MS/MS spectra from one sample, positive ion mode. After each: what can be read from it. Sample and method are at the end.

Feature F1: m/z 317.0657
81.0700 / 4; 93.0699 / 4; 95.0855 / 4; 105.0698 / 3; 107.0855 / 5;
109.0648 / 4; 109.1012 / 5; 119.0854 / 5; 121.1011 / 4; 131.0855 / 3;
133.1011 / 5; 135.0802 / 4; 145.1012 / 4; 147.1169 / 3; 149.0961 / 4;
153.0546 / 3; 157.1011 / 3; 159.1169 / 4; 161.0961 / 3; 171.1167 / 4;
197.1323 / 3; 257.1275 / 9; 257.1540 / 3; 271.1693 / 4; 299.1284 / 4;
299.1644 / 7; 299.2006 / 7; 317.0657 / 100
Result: Best ion formula, uncertain: C16H13O7+. This spectrum alone may not be enough to confirm it. Eluted at 8.3 min.

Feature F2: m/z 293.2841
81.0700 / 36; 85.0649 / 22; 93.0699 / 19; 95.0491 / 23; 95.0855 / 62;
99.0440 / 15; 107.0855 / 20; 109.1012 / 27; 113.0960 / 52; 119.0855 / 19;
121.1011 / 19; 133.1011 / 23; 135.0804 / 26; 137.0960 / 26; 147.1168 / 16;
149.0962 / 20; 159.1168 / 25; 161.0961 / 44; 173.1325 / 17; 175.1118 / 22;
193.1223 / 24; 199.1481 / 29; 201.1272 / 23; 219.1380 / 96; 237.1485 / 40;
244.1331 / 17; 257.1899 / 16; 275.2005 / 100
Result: Low-mass fragments fit 137.0960 C9H13O+, 113.0960 C7H13O+, 109.1012 C8H13+, 107.0855 C8H11+, 95.0855 C7H11+, 95.0491 C6H7O+, 93.0699 C7H9+, 85.0649 C5H9O+, 81.0700 C6H9+. Eluted at 8.3 min.

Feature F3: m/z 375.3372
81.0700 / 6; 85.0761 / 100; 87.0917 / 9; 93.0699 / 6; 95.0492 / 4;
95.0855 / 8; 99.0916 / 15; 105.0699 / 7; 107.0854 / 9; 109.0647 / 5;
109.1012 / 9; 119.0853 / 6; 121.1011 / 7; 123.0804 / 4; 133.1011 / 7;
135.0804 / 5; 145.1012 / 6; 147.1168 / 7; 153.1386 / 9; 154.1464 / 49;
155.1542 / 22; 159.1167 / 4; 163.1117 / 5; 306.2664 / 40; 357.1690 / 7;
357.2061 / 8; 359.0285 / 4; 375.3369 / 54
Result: Best ion formula, uncertain: C24H43N2O+. Eluted at 8.3 min.
Annotated peaks: 81.0700 C6H9+; 85.0761 C4H9N2+; 87.0917 C4H11N2+; 93.0699 C7H9+; 95.0492 C6H7O+; 95.0855 C7H11+; 99.0916 C5H11N2+; 105.0699 C8H9+; 107.0854 C8H11+; 109.0647 C7H9O+; 109.1012 C8H13+; 119.0853 C9H11+; 123.0804 C8H11O+; 135.0804 C9H11O+; 145.1012 C11H13+; 147.1168 C11H15+; 153.1386 C9H17N2+; 155.1542 C9H19N2+; 159.1167 C12H15+; 163.1117 C11H15O+; 306.2664 C19H34N2O+•; 375.3369 C24H43N2O+ (precursor)

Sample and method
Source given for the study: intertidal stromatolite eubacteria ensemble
Instrument: Q Exactive
Study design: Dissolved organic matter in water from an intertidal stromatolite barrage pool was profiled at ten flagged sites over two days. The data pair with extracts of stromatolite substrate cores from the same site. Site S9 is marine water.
Preparation in this study: Water filtered, solid-phase extracted (PPL), eluted with methanol; reverse-phase C18 LC-MS on Q Exactive, positive electrospray.
Run details: method: C18 reverse phase, positive ESI, Q Exactive; site: S8; extract: methanol (100%); material: pool water (dissolved organic matter); setting: stromatolite barrage pool
Dataset: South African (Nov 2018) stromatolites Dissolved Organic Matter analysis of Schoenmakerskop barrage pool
